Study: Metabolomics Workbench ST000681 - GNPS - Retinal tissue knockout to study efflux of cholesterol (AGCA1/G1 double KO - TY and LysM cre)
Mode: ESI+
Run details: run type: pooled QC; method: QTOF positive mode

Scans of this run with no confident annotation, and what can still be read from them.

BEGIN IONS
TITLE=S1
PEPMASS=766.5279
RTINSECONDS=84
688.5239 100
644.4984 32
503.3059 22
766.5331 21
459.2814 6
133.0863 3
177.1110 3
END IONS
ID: Ion formula probably C39H76NO13+. This scan alone may not settle the call.

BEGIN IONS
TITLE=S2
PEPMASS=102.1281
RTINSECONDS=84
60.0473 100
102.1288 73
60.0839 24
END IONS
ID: Ion formula probably C6H16N+. Some main peaks are unassigned, so the spectrum may be mixed.

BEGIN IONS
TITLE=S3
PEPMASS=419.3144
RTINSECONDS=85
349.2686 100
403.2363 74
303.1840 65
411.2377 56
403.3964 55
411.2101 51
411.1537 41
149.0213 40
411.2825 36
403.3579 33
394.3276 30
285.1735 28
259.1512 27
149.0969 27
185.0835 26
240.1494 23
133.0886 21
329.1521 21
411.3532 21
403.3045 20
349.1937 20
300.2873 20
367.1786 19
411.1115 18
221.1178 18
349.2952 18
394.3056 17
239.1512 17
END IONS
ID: Ion formula probably C26H43O4+. Some main peaks are unassigned, so the spectrum may be mixed.

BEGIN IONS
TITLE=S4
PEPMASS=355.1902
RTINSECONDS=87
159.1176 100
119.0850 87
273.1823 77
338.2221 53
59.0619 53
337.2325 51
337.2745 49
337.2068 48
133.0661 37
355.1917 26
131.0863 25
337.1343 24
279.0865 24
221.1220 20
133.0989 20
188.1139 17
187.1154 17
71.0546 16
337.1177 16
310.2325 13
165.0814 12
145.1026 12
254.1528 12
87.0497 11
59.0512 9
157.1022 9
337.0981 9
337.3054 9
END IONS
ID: Ion formula probably C22H27O4+.

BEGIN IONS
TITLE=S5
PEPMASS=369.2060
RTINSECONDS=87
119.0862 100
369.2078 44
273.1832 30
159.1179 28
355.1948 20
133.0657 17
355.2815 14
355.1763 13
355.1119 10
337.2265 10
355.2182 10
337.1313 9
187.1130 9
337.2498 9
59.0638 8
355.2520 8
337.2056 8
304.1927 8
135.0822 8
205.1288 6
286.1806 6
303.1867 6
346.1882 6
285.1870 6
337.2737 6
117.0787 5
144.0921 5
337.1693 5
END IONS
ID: Ion formula probably C23H29O4+. This scan alone may not settle the call. Estimated probability 0.72.

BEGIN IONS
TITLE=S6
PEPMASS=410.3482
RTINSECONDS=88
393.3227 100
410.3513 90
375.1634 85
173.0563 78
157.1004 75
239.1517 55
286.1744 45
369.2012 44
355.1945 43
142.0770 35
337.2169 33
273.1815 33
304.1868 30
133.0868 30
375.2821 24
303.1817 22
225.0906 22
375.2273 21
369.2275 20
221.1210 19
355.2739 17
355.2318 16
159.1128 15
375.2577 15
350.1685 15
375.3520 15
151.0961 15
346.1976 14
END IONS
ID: Mass differences fit NH3 to 393.3227. Ion formula probably C21H48NO6+. This scan alone may not settle the call. Some main peaks are unassigned, so the spectrum may be mixed.

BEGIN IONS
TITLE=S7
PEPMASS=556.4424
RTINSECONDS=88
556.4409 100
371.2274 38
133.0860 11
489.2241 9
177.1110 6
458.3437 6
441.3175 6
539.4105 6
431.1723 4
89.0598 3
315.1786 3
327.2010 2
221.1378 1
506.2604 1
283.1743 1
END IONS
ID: C28H62NO9+; most likely C28H58O9 as [M+NH4]+. No structure assigned. This scan alone may not settle the call. Estimated probability 0.76.
Structure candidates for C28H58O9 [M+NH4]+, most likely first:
  Octaethylene glycol monododecyl ether, CCCCCCCCCCCCOCCOCCOCCOCCOCCOCCOCCOCCO: 43%
  CCCCCCCCCCC(C)OCCOCCOCCOCCOCCOCCOCCOCCO (in silico): 3%
  none of these: 54%

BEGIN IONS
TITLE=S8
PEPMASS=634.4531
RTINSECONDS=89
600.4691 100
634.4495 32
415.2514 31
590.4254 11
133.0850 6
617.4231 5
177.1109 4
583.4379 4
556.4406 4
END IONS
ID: Ion formula probably C33H64NO10+. This scan alone may not settle the call. Some main peaks are unassigned, so the spectrum may be mixed.

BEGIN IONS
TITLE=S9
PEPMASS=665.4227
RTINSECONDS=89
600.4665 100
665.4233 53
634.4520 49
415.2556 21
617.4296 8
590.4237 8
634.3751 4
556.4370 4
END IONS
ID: Composition C32H66KO11+; not identified further. Another ion of the same compound would help confirm this. Some main peaks are unassigned, so the spectrum may be mixed.

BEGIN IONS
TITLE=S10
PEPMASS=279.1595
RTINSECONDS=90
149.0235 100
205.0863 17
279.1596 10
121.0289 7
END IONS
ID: Peaks explained: 205.0863 C12H13O3+, 149.0235 C8H5O3+, 121.0289 C7H5O2+. Tentatively Dibutyl phthalate, CCCCOC(=O)c1ccccc1C(=O)OCCCC or a related isomer (C16H22O4, [M+H]+). Estimated probability 0.52.
Structure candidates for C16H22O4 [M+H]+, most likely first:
  Dibutyl phthalate, CCCCOC(=O)c1ccccc1C(=O)OCCCC: 41%
  Octyl hydrogen phthalate, CCCCCCCCOC(=O)c1ccccc1C(=O)O: 7%
  Butyl isobutyl phthalate, CCCCOC(=O)c1ccccc1C(=O)OCC(C)C: 7%
  none of these: 45%

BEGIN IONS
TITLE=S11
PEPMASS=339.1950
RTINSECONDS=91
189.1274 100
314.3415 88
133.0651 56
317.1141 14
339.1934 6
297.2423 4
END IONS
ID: Assigned ions: 189.1274 C13H17O+, 133.0651 C9H9O+. Ion formula probably C22H27O3+. Estimated probability 0.83.

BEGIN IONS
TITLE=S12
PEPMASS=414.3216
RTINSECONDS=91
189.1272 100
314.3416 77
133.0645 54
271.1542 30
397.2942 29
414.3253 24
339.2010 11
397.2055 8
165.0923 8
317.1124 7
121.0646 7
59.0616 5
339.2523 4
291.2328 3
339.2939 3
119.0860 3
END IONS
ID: Tentative formulas, best first: C23H44NO5+ 0.82. If C23H44NO5+: main product ions: 314.3416 C20H44NO+, 189.1272 C13H17O+. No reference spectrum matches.

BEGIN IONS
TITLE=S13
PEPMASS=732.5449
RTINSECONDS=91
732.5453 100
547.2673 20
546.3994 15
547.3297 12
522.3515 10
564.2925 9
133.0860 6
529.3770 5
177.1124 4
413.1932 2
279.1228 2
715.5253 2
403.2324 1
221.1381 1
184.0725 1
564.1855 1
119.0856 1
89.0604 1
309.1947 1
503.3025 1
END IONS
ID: Ion formula probably C36H78NO13+. This scan alone may not settle the call.

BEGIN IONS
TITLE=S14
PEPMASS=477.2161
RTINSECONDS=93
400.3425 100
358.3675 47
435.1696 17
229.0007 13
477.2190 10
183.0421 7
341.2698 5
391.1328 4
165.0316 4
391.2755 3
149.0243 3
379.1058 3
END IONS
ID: Mass differences fit C3H6 to 435.1696. Ion formula probably C22H39O7P2+. This scan alone may not settle the call. Some main peaks are unassigned, so the spectrum may be mixed.

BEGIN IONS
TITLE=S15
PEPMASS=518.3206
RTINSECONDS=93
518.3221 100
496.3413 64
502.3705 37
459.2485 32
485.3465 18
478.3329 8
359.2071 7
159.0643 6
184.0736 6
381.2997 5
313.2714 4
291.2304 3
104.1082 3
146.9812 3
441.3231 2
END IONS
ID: Mass differences fit C3H9N to 459.2485. Composition C24H50NNaO7P+; not identified further.

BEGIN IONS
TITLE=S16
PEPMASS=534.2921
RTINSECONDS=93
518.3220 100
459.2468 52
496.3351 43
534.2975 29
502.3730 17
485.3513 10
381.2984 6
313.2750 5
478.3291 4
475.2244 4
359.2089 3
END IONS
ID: Ion formula probably C24H50KNO7P+. Another ion of the same compound would help confirm this. Some main peaks are unassigned, so the spectrum may be mixed.

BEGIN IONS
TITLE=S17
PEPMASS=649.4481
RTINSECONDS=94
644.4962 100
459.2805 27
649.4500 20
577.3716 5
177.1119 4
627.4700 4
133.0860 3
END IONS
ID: Composition C32H66NaO11+; not identified further. Another ion of the same compound would help confirm this. Some main peaks are unassigned, so the spectrum may be mixed.

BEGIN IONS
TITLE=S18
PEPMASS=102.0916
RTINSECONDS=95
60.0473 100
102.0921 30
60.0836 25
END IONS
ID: Ion formula probably C5H12NO+. Some main peaks are unassigned, so the spectrum may be mixed.

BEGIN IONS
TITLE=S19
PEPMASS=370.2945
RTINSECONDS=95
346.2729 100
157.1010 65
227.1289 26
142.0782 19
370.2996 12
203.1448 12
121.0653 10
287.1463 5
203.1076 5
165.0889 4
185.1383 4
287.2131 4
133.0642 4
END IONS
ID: Low-mass fragments fit 157.1010 C12H13+, 121.0653 C8H9O+. No formula scored well. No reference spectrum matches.
